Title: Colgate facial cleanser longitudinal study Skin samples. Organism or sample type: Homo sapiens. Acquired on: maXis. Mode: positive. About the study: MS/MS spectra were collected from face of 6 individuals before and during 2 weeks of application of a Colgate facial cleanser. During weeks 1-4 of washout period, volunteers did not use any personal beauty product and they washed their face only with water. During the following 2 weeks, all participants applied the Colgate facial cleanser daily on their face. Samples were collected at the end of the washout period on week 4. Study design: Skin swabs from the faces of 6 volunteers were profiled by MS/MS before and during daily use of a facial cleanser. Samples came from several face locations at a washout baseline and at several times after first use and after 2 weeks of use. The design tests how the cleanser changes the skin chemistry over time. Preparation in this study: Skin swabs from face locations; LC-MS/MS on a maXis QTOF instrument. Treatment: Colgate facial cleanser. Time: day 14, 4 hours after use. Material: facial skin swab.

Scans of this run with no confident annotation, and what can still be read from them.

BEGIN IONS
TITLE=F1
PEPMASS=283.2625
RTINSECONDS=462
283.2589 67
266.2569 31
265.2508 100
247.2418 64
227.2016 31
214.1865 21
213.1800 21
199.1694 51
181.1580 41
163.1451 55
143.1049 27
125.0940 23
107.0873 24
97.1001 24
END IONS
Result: Mass differences fit H2O to 265.2508, 2 H2O to 247.2418, C4H8 to 227.2016. By mass alone: 97.1001 C7H13+.

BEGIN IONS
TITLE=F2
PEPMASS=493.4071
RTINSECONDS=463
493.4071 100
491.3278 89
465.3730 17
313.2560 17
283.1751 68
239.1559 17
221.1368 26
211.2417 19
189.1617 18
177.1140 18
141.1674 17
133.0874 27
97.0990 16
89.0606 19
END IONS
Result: Tentative composition C27H57O7+. A better scan would help confirm this.

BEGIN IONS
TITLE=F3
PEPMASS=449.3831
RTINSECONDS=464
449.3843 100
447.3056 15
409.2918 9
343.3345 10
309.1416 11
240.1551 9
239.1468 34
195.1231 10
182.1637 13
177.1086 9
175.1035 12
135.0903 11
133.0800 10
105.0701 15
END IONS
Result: The ion is C25H53O6+. A better scan would help confirm this.

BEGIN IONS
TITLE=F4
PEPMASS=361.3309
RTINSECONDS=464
361.3314 41 C21H45O4+ (precursor)
359.3036 5
359.1734 6
343.3251 4
341.3045 13
340.0753 6
249.2566 7 C18H33+
152.1028 6
151.0970 100 C6H15O4+
141.1654 5
133.0829 15
125.1337 4
89.0597 44
83.0875 8
END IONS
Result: Likely formula C21H44O4 ([M+H]+, ion C21H45O4+). A better scan would help confirm this. (p = 0.84).
Chance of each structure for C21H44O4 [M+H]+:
  35% 2-[2-(2-pentadecoxyethoxy)ethoxy]ethanol, CCCCCCCCCCCCCCCOCCOCCOCCO
  3% 1-[2-[2-(2-pentoxyethoxy)ethoxy]ethoxy]decane, CCCCCCCCCCOCCOCCOCCOCCCCC
  62% not listed

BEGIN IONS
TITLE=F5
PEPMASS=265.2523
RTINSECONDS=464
265.2524 100 C18H33O+ (precursor)
248.2480 4
247.2413 22 C18H31+ loss of H2O
235.2076 7
195.0973 3
147.1163 5
135.1208 4
123.1186 4
121.1016 6 C9H13+
111.1122 5
109.0974 5
95.0852 4 C7H11+
94.0777 4
93.0675 3
END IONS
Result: Likely formula C18H32O ([M+H]+, ion C18H33O+). (p = 0.76)

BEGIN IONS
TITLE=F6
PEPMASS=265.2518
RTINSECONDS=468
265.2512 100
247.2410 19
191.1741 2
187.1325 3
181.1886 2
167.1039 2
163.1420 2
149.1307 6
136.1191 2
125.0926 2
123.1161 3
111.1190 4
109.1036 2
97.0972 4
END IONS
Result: Likely formula C18H32O ([M+H]+, ion C18H33O+).

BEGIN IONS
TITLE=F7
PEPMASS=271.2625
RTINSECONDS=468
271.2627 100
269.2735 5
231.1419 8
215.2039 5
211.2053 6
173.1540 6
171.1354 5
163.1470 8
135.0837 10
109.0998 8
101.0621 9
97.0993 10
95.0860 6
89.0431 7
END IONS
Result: Tentative composition C17H35O2+.

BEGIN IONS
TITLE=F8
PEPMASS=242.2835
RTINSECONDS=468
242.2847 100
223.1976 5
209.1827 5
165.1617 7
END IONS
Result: The ion is C16H36N+.

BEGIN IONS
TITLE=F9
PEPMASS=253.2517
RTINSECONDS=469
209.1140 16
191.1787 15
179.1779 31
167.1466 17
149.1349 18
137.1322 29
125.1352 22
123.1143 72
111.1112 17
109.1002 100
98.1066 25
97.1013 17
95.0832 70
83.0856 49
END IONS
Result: By mass alone: 137.1322 C10H17+, 97.1013 C7H13+, 83.0856 C6H11+.

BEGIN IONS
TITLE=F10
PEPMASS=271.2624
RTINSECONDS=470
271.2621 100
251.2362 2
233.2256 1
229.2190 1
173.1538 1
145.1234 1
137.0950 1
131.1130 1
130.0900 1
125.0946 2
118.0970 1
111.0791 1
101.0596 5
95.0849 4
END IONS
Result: Tentative composition C17H35O2+.

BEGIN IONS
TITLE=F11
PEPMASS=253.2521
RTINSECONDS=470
253.2527 94 C17H33O+ (precursor)
235.2396 63
223.2098 23
209.1870 25
191.1792 17 C14H23+ loss of C3H10O
184.1719 14
135.1245 13
123.1187 25
121.1023 15 C9H13+
109.1020 48 C8H13+
97.0999 47 C7H13+
95.0864 100 C7H11+
83.0858 28 C6H11+
81.0697 20 C6H9+
END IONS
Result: Likely formula C17H32O ([M+H]+, ion C17H33O+). (p = 0.77)

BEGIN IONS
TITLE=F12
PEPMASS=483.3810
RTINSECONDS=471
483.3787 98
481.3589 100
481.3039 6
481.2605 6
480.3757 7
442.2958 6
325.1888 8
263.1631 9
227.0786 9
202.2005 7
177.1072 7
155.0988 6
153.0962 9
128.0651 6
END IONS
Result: Tentative composition C30H52NaO3+. A better scan would help confirm this.

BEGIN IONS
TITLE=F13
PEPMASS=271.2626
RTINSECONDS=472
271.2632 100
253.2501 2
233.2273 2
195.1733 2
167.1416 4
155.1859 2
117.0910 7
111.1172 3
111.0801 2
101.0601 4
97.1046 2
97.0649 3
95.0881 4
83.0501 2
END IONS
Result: The ion is C17H35O2+.

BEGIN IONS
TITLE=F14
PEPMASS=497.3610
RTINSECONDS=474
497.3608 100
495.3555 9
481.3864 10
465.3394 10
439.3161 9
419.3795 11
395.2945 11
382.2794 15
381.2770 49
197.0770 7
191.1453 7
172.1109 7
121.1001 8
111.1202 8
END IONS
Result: The ion is C30H50NaO4+. A better scan would help confirm this.

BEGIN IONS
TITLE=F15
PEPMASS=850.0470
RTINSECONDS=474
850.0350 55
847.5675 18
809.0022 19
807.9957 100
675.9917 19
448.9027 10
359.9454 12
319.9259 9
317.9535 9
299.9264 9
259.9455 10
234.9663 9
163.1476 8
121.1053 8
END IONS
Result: Mass differences fit C3H6 to 807.9957. By mass alone: 163.1476 C12H19+.

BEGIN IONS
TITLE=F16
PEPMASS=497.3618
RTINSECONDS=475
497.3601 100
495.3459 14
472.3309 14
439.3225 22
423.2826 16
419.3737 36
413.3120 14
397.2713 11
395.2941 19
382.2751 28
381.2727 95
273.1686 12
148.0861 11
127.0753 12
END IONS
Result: Tentative composition C30H50NaO4+. A better scan would help confirm this.

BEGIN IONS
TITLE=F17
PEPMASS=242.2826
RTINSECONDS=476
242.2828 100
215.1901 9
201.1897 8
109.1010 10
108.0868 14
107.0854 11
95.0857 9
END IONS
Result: Tentative composition C16H36N+.

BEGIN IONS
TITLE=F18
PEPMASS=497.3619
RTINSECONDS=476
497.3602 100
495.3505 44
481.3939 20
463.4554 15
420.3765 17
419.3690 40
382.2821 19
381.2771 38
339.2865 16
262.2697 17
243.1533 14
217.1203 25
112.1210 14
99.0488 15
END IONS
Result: Tentative composition C30H50NaO4+. A better scan would help confirm this.

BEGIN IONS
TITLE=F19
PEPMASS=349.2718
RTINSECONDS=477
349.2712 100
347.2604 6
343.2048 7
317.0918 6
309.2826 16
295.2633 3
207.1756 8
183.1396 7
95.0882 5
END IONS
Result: Tentative composition C22H37O3+. A better scan would help confirm this.

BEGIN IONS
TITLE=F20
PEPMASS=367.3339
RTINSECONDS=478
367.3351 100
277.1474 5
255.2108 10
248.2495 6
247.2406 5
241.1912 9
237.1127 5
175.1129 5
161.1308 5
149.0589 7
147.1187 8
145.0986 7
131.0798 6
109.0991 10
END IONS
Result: The ion is C27H43+. A better scan would help confirm this.

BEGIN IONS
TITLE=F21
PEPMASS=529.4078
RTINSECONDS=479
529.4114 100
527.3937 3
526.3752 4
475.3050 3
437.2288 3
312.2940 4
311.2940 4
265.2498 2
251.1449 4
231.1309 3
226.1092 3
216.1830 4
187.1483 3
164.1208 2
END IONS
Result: Tentative composition C28H58NaO7+. This ion alone may not settle the call.

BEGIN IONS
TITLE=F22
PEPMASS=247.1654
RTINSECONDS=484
207.1244 12
203.0865 8
189.0724 10
124.0861 100 C6H10N3+
END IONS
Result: The ion is C12H19N6+. A better scan would help confirm this. (p = 0.92)

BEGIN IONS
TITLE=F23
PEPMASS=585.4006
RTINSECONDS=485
585.3975 100 C30H58NaO9+ (precursor)
583.3973 2
582.4999 1
569.4161 1
568.5026 1
528.3974 1
527.3920 4
507.4264 1
395.3767 1
320.1427 2
319.1381 14
273.1861 1 C18H25O2+
261.1340 1 C12H21O6+
95.0850 1 C7H11+
END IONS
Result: Likely formula C30H58O9 ([M+Na]+, ion C30H58NaO9+). A better scan would help confirm this. (p = 0.75).
Chance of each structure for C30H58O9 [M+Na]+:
  49% CCCCCCCCCCCCCCCCCC(=O)OCCOCCOCCOCCOCCOCC(=O)O
  51% not listed

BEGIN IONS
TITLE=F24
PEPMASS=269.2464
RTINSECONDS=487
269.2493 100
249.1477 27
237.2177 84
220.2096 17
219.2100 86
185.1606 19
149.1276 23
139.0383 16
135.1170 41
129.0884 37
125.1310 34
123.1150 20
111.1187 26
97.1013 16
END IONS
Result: Likely formula C17H32O2 ([M+H]+, ion C17H33O2+). Some main peaks are unassigned, so the spectrum may be mixed.

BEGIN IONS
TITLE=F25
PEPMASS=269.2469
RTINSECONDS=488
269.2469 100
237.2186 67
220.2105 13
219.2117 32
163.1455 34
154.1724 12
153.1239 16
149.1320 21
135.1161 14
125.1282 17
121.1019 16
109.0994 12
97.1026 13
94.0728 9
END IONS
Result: The ion is C17H33O2+. A better scan would help confirm this.

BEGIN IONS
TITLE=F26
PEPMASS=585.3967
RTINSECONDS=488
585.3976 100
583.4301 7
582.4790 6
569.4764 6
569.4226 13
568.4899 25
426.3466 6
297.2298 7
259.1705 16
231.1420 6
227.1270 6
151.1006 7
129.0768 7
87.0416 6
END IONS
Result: The ion is C30H58NaO9+. A better scan would help confirm this.

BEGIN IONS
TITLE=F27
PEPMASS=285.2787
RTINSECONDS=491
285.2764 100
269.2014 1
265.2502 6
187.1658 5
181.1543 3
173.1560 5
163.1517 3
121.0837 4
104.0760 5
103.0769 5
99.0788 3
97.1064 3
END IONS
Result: Tentative composition C18H37O2+.

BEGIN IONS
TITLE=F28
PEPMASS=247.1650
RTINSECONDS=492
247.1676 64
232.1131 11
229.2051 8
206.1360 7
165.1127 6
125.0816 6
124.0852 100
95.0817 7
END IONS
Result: Tentative composition C12H19N6+. A better scan would help confirm this. Some main peaks are unassigned, so the spectrum may be mixed.

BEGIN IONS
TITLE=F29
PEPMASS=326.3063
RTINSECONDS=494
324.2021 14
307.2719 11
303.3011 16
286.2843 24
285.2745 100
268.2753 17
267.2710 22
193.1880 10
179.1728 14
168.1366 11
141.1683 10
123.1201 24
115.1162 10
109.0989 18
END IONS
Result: Tentative composition C20H40NO2+. Some main peaks are unassigned, so the spectrum may be mixed.
